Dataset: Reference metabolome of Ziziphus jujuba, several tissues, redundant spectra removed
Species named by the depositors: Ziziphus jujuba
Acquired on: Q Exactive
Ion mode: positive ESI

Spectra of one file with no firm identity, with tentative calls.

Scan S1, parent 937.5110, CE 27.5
81.0705 5 C6H9+
85.0290 6 C4H5O2+
107.0858 5 C8H11+
447.1472 5 C17H28NaO12+
513.3555 20 C30H50NaO5+
645.3969 16 C35H58NaO9+
791.4524 14
937.5109 999 C47H78NaO17+ (precursor)
Call: Best ion formula, uncertain: C47H78NaO17+.

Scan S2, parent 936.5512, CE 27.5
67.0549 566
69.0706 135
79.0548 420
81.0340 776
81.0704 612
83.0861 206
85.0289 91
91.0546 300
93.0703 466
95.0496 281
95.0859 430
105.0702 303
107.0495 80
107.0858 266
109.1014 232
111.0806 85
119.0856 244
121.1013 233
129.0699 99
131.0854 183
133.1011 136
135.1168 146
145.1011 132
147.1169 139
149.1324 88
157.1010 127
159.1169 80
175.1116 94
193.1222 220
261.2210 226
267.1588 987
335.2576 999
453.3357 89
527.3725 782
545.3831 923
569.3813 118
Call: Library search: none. No formula scored well. Small ions: 159.1169 C12H15+, 157.1010 C12H13+, 149.1324 C11H17+, 147.1169 C11H15+, 145.1011 C11H13+, 135.1168 C10H15+, 133.1011 C10H13+, 131.0854 C10H11+, 129.0699 C10H9+, 121.1013 C9H13+, 119.0856 C9H11+, 111.0806 C7H11O+, 109.1014 C8H13+, 107.0858 C8H11+, 107.0495 C7H7O+, 105.0702 C8H9+, 95.0859 C7H11+, 95.0496 C6H7O+, 93.0703 C7H9+, 91.0546 C7H7+, 85.0289 C4H5O2+, 83.0861 C6H11+, 81.0704 C6H9+, 81.0340 C5H5O+, 79.0548 C6H7+.

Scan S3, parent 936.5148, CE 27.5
67.0550 577 C5H7+
69.0706 280 C5H9+
79.0548 560 C6H7+
81.0341 634 C5H5O+
81.0704 580 C6H9+
83.0497 205 C5H7O+
83.0861 331 C6H11+
85.0289 330 C4H5O2+
91.0547 553 C7H7+
93.0703 433 C7H9+
95.0496 322 C6H7O+
95.0860 327 C7H11+
97.0652 177 C6H9O+
97.1015 200 C7H13+
105.0701 468 C8H9+
107.0857 386 C8H11+
109.1014 166 C8H13+
119.0856 347 C9H11+
121.1013 217 C9H13+
131.0855 225 C10H11+
133.1011 285 C10H13+
145.1009 169 C11H13+
147.1167 266 C11H15+
149.0960 176 C10H13O+
157.1012 181 C12H13+
193.1222 440 C12H17O2+
211.1326 602 C12H19O3+
227.1274 231 C12H19O4+
267.1588 352 C15H23O4+
275.2003 440 C18H27O2+
285.1693 667 C15H25O5+
349.2370 496 C21H33O4+
461.2892 204 C27H41O6+
479.3001 378 C27H43O7+
541.3521 500
559.3624 999 C33H51O7+
Call: Best ion formula, uncertain: C45H78NO19+.

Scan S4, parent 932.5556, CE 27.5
69.0342 118 C4H5O+
71.0498 698 C4H7O+
73.0291 100 C3H5O2+
81.0705 102 C6H9+
83.0497 275 C5H7O+
85.0289 999 C4H5O2+
93.0703 87 C7H9+
95.0859 125 C7H11+
97.0288 106 C5H5O2+
105.0702 81 C8H9+
107.0858 169 C8H11+
109.1014 106 C8H13+
111.0443 217 C6H7O2+
115.0391 75 C5H7O3+
119.0856 83 C9H11+
121.1013 116 C9H13+
125.0961 145 C8H13O+
129.0546 278 C6H9O3+
133.1009 106 C10H13+
143.1065 263 C8H15O2+
145.1012 113 C11H13+
147.0650 84 C6H11O4+
147.1165 84 C11H15+
149.0961 91 C10H13O+
149.1324 81 C11H17+
159.1165 75 C12H15+
161.1321 85 C12H17+
189.1636 78 C14H21+
239.0910 66 C12H15O5+
437.3412 161 C30H45O2+
455.3515 402 C30H47O3+
473.3618 686 C30H49O4+
474.3645 96
605.4034 268
619.4194 385 C36H59O8+
751.4611 346
Call: Best ion formula, uncertain: C47H82NO17+.
Ranked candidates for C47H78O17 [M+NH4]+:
CC1OC(OC2C(OC3CCC4(C)C(CCC5(C)C4CCC4C6CC(C)(C)CCC6(C(=O)OC6OC(CO)C(O)C(O)C6O)CCC45C)C3(C)CO)OCC(O)C2O)C(O)C(O)C1O: 15%
CC(C)C(=O)CCC(C)C1C(OC2OCC(O)C(O)C2O)CC2(C)C3CCC4C(C)(C)C(OC5OC(CO)C(O)C(O)C5OC5OC(C)C(O)C(O)C5O)CCC45CC35C(O)CC12C: 5%
CC1OC(OC2C(OC3CCC4(C)C(CCC5(C)C4CCC4C6CC(C)(C)CCC6(C(=O)O)CCC45C)C3(C)CO)OCC(OC3OC(CO)C(O)C(O)C3O)C2O)C(O)C(O)C1O: 4%
none of these: 76%

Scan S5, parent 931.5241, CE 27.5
69.0341 110 C4H5O+
71.0498 573 C4H7O+
73.0290 68 C3H5O2+
81.0703 76 C6H9+
83.0496 90 C5H7O+
85.0288 894 C4H5O2+
93.0702 76 C7H9+
95.0858 105 C7H11+
97.0287 116 C5H5O2+
99.0443 77 C5H7O2+
105.0701 56 C8H9+
107.0857 111 C8H11+
109.1013 108 C8H13+
111.0442 56 C6H7O2+
115.0390 72 C5H7O3+
119.0855 78 C9H11+
121.1011 92 C9H13+
123.1168 74 C9H15+
125.0959 43 C8H13O+
129.0545 215 C6H9O3+
133.1010 89 C10H13+
135.1166 85 C10H15+
143.1064 76 C8H15O2+
145.1009 49 C11H13+
147.0650 53 C6H11O4+
147.1165 60 C11H15+
149.1323 41 C11H17+
159.1167 52 C12H15+
161.1323 41 C12H17+
437.3407 100 C30H45O2+
455.3513 268 C30H47O3+
473.3616 414 C30H49O4+
605.4034 169
733.4504 70
751.4606 999
752.4650 52
Call: C47H79O18+; most likely C47H78O18 as [M+H]+. No structure assigned.

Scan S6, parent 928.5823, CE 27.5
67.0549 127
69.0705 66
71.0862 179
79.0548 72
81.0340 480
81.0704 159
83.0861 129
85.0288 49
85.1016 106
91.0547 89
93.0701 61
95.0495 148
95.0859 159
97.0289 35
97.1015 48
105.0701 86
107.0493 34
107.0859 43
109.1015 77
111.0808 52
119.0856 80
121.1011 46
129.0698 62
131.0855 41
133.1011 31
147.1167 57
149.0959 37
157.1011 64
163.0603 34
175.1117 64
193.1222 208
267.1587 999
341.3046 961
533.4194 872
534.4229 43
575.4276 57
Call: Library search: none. No formula scored well. Small ions: 157.1011 C12H13+, 147.1167 C11H15+, 129.0698 C10H9+, 119.0856 C9H11+, 111.0808 C7H11O+, 109.1015 C8H13+, 105.0701 C8H9+, 95.0859 C7H11+, 95.0495 C6H7O+, 93.0701 C7H9+, 91.0547 C7H7+, 85.1016 C6H13+, 83.0861 C6H11+, 81.0704 C6H9+, 81.0340 C5H5O+, 79.0548 C6H7+.

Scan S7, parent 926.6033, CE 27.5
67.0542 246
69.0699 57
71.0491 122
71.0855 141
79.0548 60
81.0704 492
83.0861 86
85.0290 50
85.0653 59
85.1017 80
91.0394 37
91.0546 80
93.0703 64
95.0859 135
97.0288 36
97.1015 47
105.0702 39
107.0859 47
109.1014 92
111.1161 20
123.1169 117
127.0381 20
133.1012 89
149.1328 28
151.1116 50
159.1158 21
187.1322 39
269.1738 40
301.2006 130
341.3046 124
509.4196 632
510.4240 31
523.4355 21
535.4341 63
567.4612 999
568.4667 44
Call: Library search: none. No formula scored well. Small ions: 133.1012 C10H13+, 123.1169 C9H15+, 109.1014 C8H13+, 95.0859 C7H11+, 93.0703 C7H9+, 91.0546 C7H7+, 85.1017 C6H13+, 85.0653 C5H9O+, 83.0861 C6H11+, 81.0704 C6H9+, 79.0548 C6H7+, 71.0855 C5H11+, 71.0491 C4H7O+, 69.0699 C5H9+, 67.0542 C5H7+.

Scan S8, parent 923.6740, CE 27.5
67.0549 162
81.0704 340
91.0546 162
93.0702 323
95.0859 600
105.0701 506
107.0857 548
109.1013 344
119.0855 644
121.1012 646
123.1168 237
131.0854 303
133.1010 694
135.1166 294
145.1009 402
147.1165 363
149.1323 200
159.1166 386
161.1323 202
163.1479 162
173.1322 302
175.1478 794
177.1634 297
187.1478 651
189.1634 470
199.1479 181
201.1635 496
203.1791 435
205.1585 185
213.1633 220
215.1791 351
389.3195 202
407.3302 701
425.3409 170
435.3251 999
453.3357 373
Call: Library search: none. No formula scored well. Small ions: 173.1322 C13H17+, 163.1479 C12H19+, 161.1323 C12H17+, 159.1166 C12H15+, 149.1323 C11H17+, 147.1165 C11H15+, 145.1009 C11H13+, 135.1166 C10H15+, 133.1010 C10H13+, 131.0854 C10H11+, 123.1168 C9H15+, 121.1012 C9H13+, 119.0855 C9H11+, 109.1013 C8H13+, 107.0857 C8H11+, 105.0701 C8H9+, 95.0859 C7H11+, 93.0702 C7H9+, 91.0546 C7H7+, 81.0704 C6H9+.

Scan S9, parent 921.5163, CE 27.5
67.0549 5 C5H7+
83.0497 6 C5H7O+
85.0290 13 C4H5O2+
107.0857 9 C8H11+
171.0652 6 C8H11O4+
479.3506 6 C30H48NaO3+
497.3594 9 C30H50NaO4+
629.4035 7 C35H58NaO8+
775.4633 9
921.5161 999 C47H78NaO16+ (precursor)
Call: Best ion formula, uncertain: C47H78NaO16+.
Ranked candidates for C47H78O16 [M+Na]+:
Ardisianoside c, CC1OC(OC2C(OC3COC(OC4CCC5(C)C(CCC6(C)C5CCC57OCC8(CCC(C)(C)CC85)C(O)CC67C)C4(C)C)C(O)C3O)OC(CO)C(O)C2O)C(O)C(O)C1O: 14%
none of these: 86%

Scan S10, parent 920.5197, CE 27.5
67.0549 630 C5H7+
69.0706 250 C5H9+
79.0548 491 C6H7+
81.0341 103 C5H5O+
81.0704 800 C6H9+
83.0860 198 C6H11+
85.0289 139 C4H5O2+
91.0546 333 C7H7+
93.0703 588 C7H9+
95.0495 133 C6H7O+
95.0859 287 C7H11+
97.0651 151 C6H9O+
97.1015 115 C7H13+
105.0701 298 C8H9+
107.0857 413 C8H11+
109.1015 139 C8H13+
117.0699 130 C9H9+
119.0856 207 C9H11+
121.1013 224 C9H13+
125.0959 102 C8H13O+
131.0854 204 C10H11+
133.1009 212 C10H13+
135.1167 132 C10H15+
145.1010 143 C11H13+
147.1168 124 C11H15+
149.0959 108 C10H13O+
149.1323 196 C11H17+
159.1169 183 C12H15+
227.1272 232 C12H19O4+
269.1744 655 C15H25O4+
275.1998 286
349.2371 259 C21H33O4+
449.2903 129 C26H41O6+
463.3048 659 C27H43O6+
543.3671 999 C33H51O6+
561.3786 174 C33H53O7+
Call: C45H78NO18+; most likely C45H74O18 as [M+NH4]+. No structure assigned.

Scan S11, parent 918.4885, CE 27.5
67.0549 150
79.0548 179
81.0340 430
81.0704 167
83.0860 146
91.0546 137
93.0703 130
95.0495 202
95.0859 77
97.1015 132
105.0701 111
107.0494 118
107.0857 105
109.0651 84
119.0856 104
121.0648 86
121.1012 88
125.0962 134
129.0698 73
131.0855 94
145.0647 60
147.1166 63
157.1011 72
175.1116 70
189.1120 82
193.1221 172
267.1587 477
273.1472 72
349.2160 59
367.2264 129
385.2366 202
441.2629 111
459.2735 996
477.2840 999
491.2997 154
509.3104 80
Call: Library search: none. No formula scored well. Small ions: 157.1011 C12H13+, 147.1166 C11H15+, 131.0855 C10H11+, 129.0698 C10H9+, 125.0962 C8H13O+, 121.1012 C9H13+, 121.0648 C8H9O+, 119.0856 C9H11+, 109.0651 C7H9O+, 107.0857 C8H11+, 107.0494 C7H7O+, 105.0701 C8H9+, 97.1015 C7H13+, 95.0859 C7H11+, 95.0495 C6H7O+, 93.0703 C7H9+, 91.0546 C7H7+, 83.0860 C6H11+, 81.0704 C6H9+, 81.0340 C5H5O+, 79.0548 C6H7+.

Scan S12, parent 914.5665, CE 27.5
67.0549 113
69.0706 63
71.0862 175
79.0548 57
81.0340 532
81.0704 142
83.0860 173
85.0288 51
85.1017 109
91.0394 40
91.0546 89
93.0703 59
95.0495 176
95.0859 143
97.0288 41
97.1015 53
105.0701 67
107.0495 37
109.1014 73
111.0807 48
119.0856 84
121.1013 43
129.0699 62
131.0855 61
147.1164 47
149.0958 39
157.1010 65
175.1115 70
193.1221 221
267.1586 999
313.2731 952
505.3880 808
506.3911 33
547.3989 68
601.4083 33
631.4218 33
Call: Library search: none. No formula scored well. Small ions: 157.1010 C12H13+, 131.0855 C10H11+, 129.0699 C10H9+, 119.0856 C9H11+, 109.1014 C8H13+, 105.0701 C8H9+, 97.1015 C7H13+, 95.0859 C7H11+, 95.0495 C6H7O+, 93.0703 C7H9+, 91.0546 C7H7+, 85.1017 C6H13+, 85.0288 C4H5O2+, 83.0860 C6H11+, 81.0704 C6H9+, 81.0340 C5H5O+, 79.0548 C6H7+.

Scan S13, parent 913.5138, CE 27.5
67.0549 28
69.0342 64 C4H5O+
71.0498 350 C4H7O+
73.0290 26
73.0654 31
79.0547 26
81.0704 38
83.0496 87 C5H7O+
83.0860 38
85.0289 259 C4H5O2+
85.0652 107 C5H9O+
91.0546 20
93.0703 28
95.0859 40 C7H11+
97.0287 38
97.1015 93 C7H13+
105.0700 31
107.0857 255 C8H11+
109.1013 37
111.0442 53 C6H7O2+
115.0390 25
119.0856 26
121.1013 29
125.0961 431 C8H13O+
129.0546 76 C6H9O3+
133.1011 24
135.1168 21
143.1065 999 C8H15O2+
145.1009 20
147.0648 27
159.1167 23
435.3241 20
453.3361 33
471.3462 76 C30H47O4+
489.3574 25
603.3884 31
Call: C47H77O17+; most likely C47H76O17 as [M+H]+. No structure assigned.

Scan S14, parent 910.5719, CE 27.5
67.0549 124 C5H7+
69.0705 64 C5H9+
71.0862 140 C5H11+
79.0548 97 C6H7+
81.0340 279 C5H5O+
81.0704 176 C6H9+
83.0497 71 C5H7O+
83.0860 148 C6H11+
85.0289 169 C4H5O2+
85.1016 81 C6H13+
91.0393 50 C3H7O3+
91.0546 132 C7H7+
93.0703 70 C7H9+
95.0495 118 C6H7O+
95.0859 122 C7H11+
97.0288 53 C5H5O2+
97.1015 62 C7H13+
105.0701 90 C8H9+
107.0857 36
109.1013 57 C8H13+
111.0806 61 C7H11O+
119.0856 86 C9H11+
121.1012 49 C9H13+
129.0698 47 C10H9+
131.0853 56 C10H11+
133.1010 60 C10H13+
147.1166 96 C11H15+
157.1011 77 C12H13+
175.1115 82 C12H15O+
193.1221 242 C12H17O2+
211.1326 380 C12H19O3+
267.1587 156 C15H23O4+
285.1691 549 C15H25O5+
341.3045 553 C21H41O3+
533.4199 130 C33H57O5+
551.4299 999 C33H59O6+
Call: C45H84NO17+; most likely C45H80O17 as [M+NH4]+. No structure assigned.

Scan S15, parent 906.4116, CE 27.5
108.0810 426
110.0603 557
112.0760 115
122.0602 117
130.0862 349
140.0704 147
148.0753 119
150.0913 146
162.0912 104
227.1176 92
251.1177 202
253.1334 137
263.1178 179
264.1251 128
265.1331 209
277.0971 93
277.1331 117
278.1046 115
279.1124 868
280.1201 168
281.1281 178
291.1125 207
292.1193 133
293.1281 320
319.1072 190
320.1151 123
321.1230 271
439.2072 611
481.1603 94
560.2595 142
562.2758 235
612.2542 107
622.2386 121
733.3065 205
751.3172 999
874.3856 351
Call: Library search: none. No formula scored well. Small ions: 162.0912 C10H12NO+, 150.0913 C9H12NO+, 140.0704 C7H10NO2+, 130.0862 C6H12NO2+, 122.0602 C7H8NO+, 112.0760 C6H10NO+, 110.0603 C6H8NO+, 108.0810 C7H10N+.

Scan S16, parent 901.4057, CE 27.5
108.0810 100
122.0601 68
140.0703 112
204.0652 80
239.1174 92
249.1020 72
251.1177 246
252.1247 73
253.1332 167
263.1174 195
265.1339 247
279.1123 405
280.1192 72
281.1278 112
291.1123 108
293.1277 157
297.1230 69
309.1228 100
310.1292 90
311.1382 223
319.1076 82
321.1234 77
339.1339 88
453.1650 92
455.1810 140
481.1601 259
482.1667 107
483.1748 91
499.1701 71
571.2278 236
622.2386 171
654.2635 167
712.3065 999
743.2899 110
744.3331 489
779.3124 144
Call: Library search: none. No formula scored well. Small ions: 140.0703 C7H10NO2+, 122.0601 C7H8NO+, 108.0810 C7H10N+.
